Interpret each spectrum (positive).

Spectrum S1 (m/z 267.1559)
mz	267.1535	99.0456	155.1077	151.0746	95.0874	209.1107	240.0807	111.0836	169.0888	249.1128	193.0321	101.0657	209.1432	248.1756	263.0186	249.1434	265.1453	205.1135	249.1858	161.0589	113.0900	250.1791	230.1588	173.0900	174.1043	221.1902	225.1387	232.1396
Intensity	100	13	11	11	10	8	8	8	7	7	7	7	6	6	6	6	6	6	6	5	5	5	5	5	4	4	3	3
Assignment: Low-mass fragments fit 99.0456 C5H7O2+, 95.0874 C7H11+. Ranked ion formulas (unconfirmed): C15H23O4+, score 0.19; C10H23N2O6+, score 0.09. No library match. RT 219 s.

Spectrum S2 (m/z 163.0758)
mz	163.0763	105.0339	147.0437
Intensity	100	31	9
label	C10H11O2+ (precursor)	C7H5O+ (C3H6O lost)	C9H7O2+ (CH4 lost)
Assignment: Likely formula C10H10O2 ([M+H]+, ion C10H11O2+). RT 220 s.
Possible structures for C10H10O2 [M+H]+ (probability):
Allyl benzoate, C=CCOC(=O)c1ccccc1: 0.13
Benzoylacetone, CC(=O)CC(=O)c1ccccc1: 0.08
[6-(2-methoxyethenyl)cyclohexa-2,4-dien-1-ylidene]methanone, COC=CC1C=CC=CC1=C=O: 0.03
other: 0.76

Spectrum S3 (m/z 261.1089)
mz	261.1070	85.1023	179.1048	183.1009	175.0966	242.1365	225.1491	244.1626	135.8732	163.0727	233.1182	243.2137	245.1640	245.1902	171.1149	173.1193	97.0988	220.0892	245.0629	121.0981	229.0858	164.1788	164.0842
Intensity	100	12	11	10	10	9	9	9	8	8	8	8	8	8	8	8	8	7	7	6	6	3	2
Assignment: Composition C13H18NaO4+; not identified further. Another ion of the same compound would help confirm this. RT 220 s.

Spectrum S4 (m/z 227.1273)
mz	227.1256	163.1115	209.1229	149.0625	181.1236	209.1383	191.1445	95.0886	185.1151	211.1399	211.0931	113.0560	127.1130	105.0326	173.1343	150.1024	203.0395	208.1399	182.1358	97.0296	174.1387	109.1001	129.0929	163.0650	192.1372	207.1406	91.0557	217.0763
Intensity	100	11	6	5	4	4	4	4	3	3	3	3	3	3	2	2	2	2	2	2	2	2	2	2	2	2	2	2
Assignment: Ion formula probably C12H19O4+. RT 220 s.

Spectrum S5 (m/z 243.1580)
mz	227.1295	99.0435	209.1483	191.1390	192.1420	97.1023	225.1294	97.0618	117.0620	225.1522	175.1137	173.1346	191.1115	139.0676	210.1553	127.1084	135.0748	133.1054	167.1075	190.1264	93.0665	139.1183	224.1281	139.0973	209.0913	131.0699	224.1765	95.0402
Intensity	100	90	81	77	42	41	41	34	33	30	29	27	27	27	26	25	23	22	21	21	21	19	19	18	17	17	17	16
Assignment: Neutral losses: C6H10O4 to 97.1023. Low-mass fragments fit 97.1023 C7H13+. No formula scored well. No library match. RT 221 s.

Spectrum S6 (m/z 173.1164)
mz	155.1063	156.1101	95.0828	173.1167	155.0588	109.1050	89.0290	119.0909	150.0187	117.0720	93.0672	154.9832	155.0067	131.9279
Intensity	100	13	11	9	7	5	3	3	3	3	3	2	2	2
label	C9H15O2+ (H2O lost)	-	-	C9H17O3+ (precursor)	-	-	-	-	-	-	-	-	-	-
Assignment: Likely formula C9H16O3 ([M+H]+, ion C9H17O3+). A better scan would help confirm this. RT 224 s.
Possible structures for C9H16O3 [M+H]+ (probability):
Hexacyclonate, O=C(O)CC1(CO)CCCCC1: 0.22
6-(2-hydroxybutyl)oxan-2-one, CCC(O)CC1CCCC(=O)O1: 0.08
FA 9:1+1O, O=CCCCCCCCC(=O)O: 0.07
8-oxo-nonanoic acid, CC(=O)CCCCCCC(=O)O: 0.06
other: 0.57

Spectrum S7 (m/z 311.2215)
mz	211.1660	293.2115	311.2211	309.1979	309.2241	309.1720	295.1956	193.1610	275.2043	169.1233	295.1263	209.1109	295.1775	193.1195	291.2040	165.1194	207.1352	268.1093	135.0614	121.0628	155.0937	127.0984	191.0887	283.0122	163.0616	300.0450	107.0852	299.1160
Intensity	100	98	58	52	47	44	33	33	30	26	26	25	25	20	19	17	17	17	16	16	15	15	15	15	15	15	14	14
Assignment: Ion formula probably C18H31O4+. A better scan would help confirm this. Some main peaks are unassigned, so the spectrum may be mixed. RT 224 s.

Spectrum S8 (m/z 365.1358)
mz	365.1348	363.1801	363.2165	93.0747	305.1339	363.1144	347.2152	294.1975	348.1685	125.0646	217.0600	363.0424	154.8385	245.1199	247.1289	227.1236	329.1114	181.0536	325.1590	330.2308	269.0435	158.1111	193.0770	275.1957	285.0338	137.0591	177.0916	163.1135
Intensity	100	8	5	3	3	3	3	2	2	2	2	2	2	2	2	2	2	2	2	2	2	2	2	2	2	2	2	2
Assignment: Composition C20H22NaO5+; not identified further. Another ion of the same compound would help confirm this. RT 225 s.

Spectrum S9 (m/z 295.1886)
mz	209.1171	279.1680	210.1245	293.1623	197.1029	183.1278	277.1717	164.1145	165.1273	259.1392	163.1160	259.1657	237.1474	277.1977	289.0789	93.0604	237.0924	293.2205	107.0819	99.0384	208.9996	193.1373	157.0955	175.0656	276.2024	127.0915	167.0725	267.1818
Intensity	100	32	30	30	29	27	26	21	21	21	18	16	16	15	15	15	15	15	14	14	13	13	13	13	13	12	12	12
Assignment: Ion formula probably C17H27O4+. A better scan would help confirm this. Some main peaks are unassigned, so the spectrum may be mixed. RT 226 s.

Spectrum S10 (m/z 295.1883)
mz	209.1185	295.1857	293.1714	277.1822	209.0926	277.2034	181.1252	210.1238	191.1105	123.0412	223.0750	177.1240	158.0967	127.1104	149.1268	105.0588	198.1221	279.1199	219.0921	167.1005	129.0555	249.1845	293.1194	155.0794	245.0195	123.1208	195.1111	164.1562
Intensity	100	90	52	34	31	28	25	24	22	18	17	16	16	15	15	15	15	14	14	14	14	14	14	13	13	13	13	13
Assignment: Neutral losses: CH2O2 to 249.1845. Low-mass fragments fit 149.1268 C6H17N2O2+. No formula scored well. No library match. RT 228 s.

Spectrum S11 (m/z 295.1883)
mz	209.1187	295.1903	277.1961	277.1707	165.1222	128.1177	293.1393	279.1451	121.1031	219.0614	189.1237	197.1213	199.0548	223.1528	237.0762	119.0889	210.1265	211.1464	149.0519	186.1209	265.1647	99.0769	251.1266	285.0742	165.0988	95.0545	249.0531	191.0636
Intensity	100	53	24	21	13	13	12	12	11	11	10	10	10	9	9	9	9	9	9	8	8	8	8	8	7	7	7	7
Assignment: Ion formula probably C17H27O4+. A better scan would help confirm this. RT 229 s.

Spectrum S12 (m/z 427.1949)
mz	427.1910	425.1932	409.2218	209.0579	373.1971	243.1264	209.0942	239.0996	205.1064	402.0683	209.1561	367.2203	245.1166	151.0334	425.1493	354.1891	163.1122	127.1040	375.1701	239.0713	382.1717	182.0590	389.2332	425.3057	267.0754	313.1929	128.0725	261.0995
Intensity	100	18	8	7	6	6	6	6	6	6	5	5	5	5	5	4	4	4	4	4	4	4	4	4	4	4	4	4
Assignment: Neutral losses: CH3NO to 382.1717. Low-mass fragments fit 128.0725 C6H10NO2+. No formula scored well. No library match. RT 231 s.

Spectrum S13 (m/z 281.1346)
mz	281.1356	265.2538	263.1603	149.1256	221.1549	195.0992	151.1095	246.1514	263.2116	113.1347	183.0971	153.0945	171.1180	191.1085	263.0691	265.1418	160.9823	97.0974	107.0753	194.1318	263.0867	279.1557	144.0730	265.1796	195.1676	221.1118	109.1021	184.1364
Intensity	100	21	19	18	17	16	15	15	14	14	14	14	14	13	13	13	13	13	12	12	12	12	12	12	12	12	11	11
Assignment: Ion formula probably C13H22NaO5+. This spectrum alone may not be enough to confirm it. RT 231 s.

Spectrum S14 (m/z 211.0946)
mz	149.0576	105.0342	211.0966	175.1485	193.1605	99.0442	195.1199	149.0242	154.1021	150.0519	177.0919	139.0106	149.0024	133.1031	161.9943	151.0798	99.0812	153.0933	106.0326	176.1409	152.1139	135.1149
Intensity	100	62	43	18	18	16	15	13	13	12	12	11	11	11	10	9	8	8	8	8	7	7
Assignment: Ion formula probably C11H15O4+. A better scan would help confirm this. Some main peaks are unassigned, so the spectrum may be mixed. RT 232 s.

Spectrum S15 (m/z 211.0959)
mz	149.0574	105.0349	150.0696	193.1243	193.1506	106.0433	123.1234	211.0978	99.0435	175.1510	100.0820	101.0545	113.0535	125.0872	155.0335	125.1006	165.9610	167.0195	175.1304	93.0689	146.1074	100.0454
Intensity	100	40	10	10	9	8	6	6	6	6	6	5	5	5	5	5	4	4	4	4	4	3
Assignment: Composition C11H15O4+; not identified further. A better scan would help confirm this. Some main peaks are unassigned, so the spectrum may be mixed. RT 233 s.

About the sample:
Source given for the study: environmental samples
MS platform: maXis
Run details: method: reverse phase C18, positive ESI, maXis II; treatment: cadaver decomposition; material: soil swab near human cadaver; setting: temperate forest facility
Dataset: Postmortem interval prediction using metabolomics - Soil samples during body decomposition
